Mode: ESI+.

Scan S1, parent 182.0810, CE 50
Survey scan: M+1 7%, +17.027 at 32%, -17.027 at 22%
136.0758 100 C8H10NO+
91.0540 61 C7H7+
119.0495 52 C8H7O+
123.0435 44 C7H7O2+
[M+H]+ of C9H11NO3; a weak lead is Tyrosine, NC(Cc1ccc(O)cc1)C(=O)O or something close to it. Likely class: Carboxylic acids and derivatives. tR 19.1 min.
Structure candidates for C9H11NO3 [M+H]+, most likely first: Tyrosine, NC(Cc1ccc(O)cc1)C(=O)O, p=0.43; 3-Hydroxyphenylalanine, NC(Cc1cccc(O)c1)C(=O)O, p=0.04; o-Tyrosine, NC(Cc1ccccc1O)C(=O)O, p=0.03; something else, p=0.50

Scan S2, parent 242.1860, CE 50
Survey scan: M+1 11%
225.1605 100 C12H21N2O2+
84.0809 97 C5H10N+
86.0963 81 C5H12N+
85.0397 50 C3H5N2O+
141.1024 46 C7H13N2O+
113.1076 28 C6H13N2+
96.0813 26 C6H10N+
242.1860 26 C12H24N3O2+ precursor
145.8419 24
83.8896 21
Ion C12H24N3O2+, likely [M+H]+ of C12H23N3O2; structure open. tR 19.1 min.
Structure candidates for C12H23N3O2 [M+H]+, most likely first: 3-(4-aminobutyl)-6-(2-methylpropyl)piperazine-2,5-dione, CC(C)CC1NC(=O)C(CCCCN)NC1=O, p=0.34; 3-(4-aminobutyl)-6-[(2S)-butan-2-yl]piperazine-2,5-dione, CCC(C)C1NC(=O)C(CCCCN)NC1=O (in silico), p=0.12; something else, p=0.54

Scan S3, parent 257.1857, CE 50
98.0964 100 C6H12N+
98.0599 43 C5H8NO+
70.0653 24 C4H8N+
126.0551 14 C6H8NO2+
54.0584 10
62.0556 10
240.7965 9
Best ion formula, uncertain: C13H25N2O3+. The spectrum may be mixed. tR 19.1 min.

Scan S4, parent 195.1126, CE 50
70.0649 100 C4H8N+
195.1137 47 C10H15N2O2+ precursor
98.0599 36 C5H8NO+
84.0442 25 C4H6NO+
74.0903 17
Ion C10H15N2O2+, likely [M+H]+ of C10H14N2O2; structure open. The spectrum may be mixed. tR 19.1 min.
Structure candidates for C10H14N2O2 [M+H]+, most likely first: O=C1C2CCCN2C(=O)C2CCCN12, p=0.40; something else, p=0.60

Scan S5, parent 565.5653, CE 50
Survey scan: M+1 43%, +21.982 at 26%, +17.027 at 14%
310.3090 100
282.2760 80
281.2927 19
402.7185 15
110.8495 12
The ion is C36H73N2O2+. This scan alone may not settle the call. tR 19.1 min.

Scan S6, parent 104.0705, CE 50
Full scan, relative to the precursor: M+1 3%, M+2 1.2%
56.0494 100 C3H6N+
61.0105 57
58.0651 14 C3H8N+
104.0708 11 C4H10NO2+ precursor
69.0339 5 C4H5O+
87.0270 5
Ion C4H10NO2+, likely [M+H]+ of C4H9NO2; structure open. tR 19.1 min.
Structure candidates for C4H9NO2 [M+H]+, most likely first: (3-aminooxetan-3-yl)methanol, NC1(CO)COC1, p=0.11; something else, p=0.89

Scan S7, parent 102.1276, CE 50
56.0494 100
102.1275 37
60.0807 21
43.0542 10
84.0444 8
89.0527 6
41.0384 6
Ion C6H16N+, likely [M+H]+ of C6H15N; structure open. The spectrum may be mixed. tR 19.1 min.

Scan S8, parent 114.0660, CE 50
44.0493 100 C2H6N+
114.0660 71 C4H8N3O+ precursor
68.0494 58
42.0599 22
Ion C4H8N3O+, likely [M+H]+ of C4H7N3O; structure open. The spectrum may be mixed. tR 19.1 min.
Structure candidates for C4H7N3O [M+H]+, most likely first: Creatinine, CN1CC(=O)NC1=N, p=0.34; something else, p=0.66

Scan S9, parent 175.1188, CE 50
70.0651 100 C4H8N+
72.0809 69 C4H10N+
84.0807 63 C5H10N+
112.0756 43
45.0297 43
68.0260 41
[M+H]+ of C6H14N4O2, probably Arginine, NC(N)=NCCCC(N)C(=O)O. The spectrum may be mixed. tR 19.1 min.
Structure candidates for C6H14N4O2 [M+H]+, most likely first: Arginine, NC(N)=NCCCC(N)C(=O)O, p=0.71; something else, p=0.29

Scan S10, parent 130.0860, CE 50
84.0806 100 C5H10N+
84.0443 57 C4H6NO+
130.0861 25 C6H12NO2+ precursor
56.0495 6 C3H6N+
57.0698 3
85.0842 2
[M+H]+ of C6H11NO2; best candidate, uncertain: Pipecolic acid, O=C(O)C1CCCCN1. Likely class: Carboxylic acids and derivatives. The spectrum may be mixed. tR 19.1 min.
Structure candidates for C6H11NO2 [M+H]+, most likely first: Pipecolic acid, O=C(O)C1CCCCN1, p=0.70; something else, p=0.30

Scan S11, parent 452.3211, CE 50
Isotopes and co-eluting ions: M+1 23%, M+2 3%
89.0597 100 C4H9O2+
155.0706 74 C8H11O3+
57.0699 56 C4H9+
275.3324 37
168.0829 30
[M+NH4]+ of C22H42O8; a weak lead is Bis[2-(2-butoxyethoxy)ethyl] hexandioate, CCCCOCCOCCOC(=O)CCCCC(=O)OCCOCCOCCCC or something close to it. tR 19.1 min.
Structure candidates for C22H42O8 [M+NH4]+, most likely first: Bis[2-(2-butoxyethoxy)ethyl] hexandioate, CCCCOCCOCCOC(=O)CCCCC(=O)OCCOCCOCCCC, p=0.42; something else, p=0.58

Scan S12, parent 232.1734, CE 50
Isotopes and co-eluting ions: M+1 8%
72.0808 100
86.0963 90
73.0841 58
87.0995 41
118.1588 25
[M+H]+ of C11H22N2O3; a weak lead is ValylIsoleucine, CCC(C)C(NC(=O)C(N)C(C)C)C(=O)O or something close to it. The selected precursor is its M+1 isotope peak. tR 19.1 min.

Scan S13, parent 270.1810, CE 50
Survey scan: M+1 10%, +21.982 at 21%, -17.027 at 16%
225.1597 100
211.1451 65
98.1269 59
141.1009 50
The ion is C13H24N3O3+. This scan alone may not settle the call. tR 19.1 min.

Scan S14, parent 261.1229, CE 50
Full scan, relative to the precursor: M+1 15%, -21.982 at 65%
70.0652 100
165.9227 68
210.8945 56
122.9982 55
Best ion formula, uncertain: C14H17N2O3+. Some main peaks are unassigned, so the spectrum may be mixed. tR 19.1 min.

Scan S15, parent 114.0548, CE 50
44.0494 100 C2H6N+
68.0494 87 C4H6N+
114.0554 61 C5H8NO2+ precursor
88.8639 28
60.9352 27
Ion C5H8NO2+, likely [M+H]+ of C5H7NO2; structure open. Likely class: Carboxylic acids and derivatives. The spectrum may be mixed. tR 19.1 min.
Structure candidates for C5H7NO2 [M+H]+, most likely first: 1-Pyrroline-5-carboxylic acid, O=C(O)C1CCC=N1, p=0.19; 2,5-Dihydro-1H-pyrrole-2-carboxylic acid, O=C(O)C1C=CCN1, p=0.04; Acetic acid, 2-(prop-2-ynylamino)-, C#CCNCC(=O)O, p=0.04; something else, p=0.73

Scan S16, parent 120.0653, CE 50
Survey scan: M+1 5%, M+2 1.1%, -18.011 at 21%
103.0541 100
74.0599 73 C3H8NO+
56.0494 66 C3H6N+
93.0698 19
102.0548 15 C4H8NO2+
91.0541 11
57.0334 8 C3H5O+
77.0384 7
42.0337 6 C2H4N+
95.0495 3
63.0527 3
The ion is C4H10NO3+. tR 19.2 min.

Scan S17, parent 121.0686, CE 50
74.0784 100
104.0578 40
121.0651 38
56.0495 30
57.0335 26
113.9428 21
The ion is C4H10NO3+. The selected precursor is its M+1 isotope peak. The spectrum may be mixed. tR 19.2 min.

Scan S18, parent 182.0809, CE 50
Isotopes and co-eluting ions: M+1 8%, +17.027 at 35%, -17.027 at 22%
136.0761 100 C8H10NO+
119.0492 71 C8H7O+
123.0444 69 C7H7O2+
91.0544 49 C7H7+
79.8747 33
[M+H]+ of C9H11NO3; a weak lead is Tyrosine, NC(Cc1ccc(O)cc1)C(=O)O or something close to it. tR 19.2 min.
Structure candidates for C9H11NO3 [M+H]+, most likely first: Tyrosine, NC(Cc1ccc(O)cc1)C(=O)O, p=0.37; 3-Hydroxyphenylalanine, NC(Cc1cccc(O)c1)C(=O)O, p=0.05; o-Tyrosine, NC(Cc1ccccc1O)C(=O)O, p=0.04; something else, p=0.54

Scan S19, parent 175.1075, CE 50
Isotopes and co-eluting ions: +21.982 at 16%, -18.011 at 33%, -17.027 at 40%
70.0650 100 C4H8N+
112.0758 39 C6H10NO+
84.0809 35 C5H10N+
130.0972 29
The ion is C7H15N2O3+. tR 19.2 min.
Structure candidates for C7H11NO3 [M+NH4]+, most likely first: N-acetylproline, CC(=O)N1CCCC1C(=O)O, p=0.30; something else, p=0.70

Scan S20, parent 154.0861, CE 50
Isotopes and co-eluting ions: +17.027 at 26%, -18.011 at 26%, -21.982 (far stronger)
154.0859 100 C8H12NO2+ precursor
108.0814 58 C7H10N+
83.9739 34
126.0912 27 C7H12NO+
Ion C8H12NO2+, likely [M+H]+ of C8H11NO2; structure open. tR 19.2 min.
Structure candidates for C8H11NO2 [M+H]+, most likely first: 2-(2,5-dihydropyridin-4-yl)ethyl formate, O=COCCC1=CCN=CC1, p=0.08; 6-amino-4-oxatricyclo[4.2.1.03,7]nonan-5-one, NC12CC3CC(OC1=O)C2C3, p=0.04; O=C(O)C1CC2CCCC2=N1, p=0.04; 4,4-dimethyl-2-prop-1-en-2-yl-1,3-oxazol-5-one, C=C(C)C1=NC(C)(C)C(=O)O1, p=0.03; something else, p=0.81

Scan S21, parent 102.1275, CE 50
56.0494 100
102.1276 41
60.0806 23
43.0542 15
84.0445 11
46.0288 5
Ion C6H16N+, likely [M+H]+ of C6H15N; structure open. The spectrum may be mixed. tR 19.2 min.

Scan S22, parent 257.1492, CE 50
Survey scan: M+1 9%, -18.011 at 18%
98.0963 100 C6H12N+
98.0597 46 C5H8NO+
70.0652 26 C4H8N+
126.0551 14 C6H8NO2+
Ion C12H21N2O4+, likely [M+H]+ of C12H20N2O4; structure open. tR 19.2 min.

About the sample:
Acquired on: Thermo Orbitrap Exploris 240
Sample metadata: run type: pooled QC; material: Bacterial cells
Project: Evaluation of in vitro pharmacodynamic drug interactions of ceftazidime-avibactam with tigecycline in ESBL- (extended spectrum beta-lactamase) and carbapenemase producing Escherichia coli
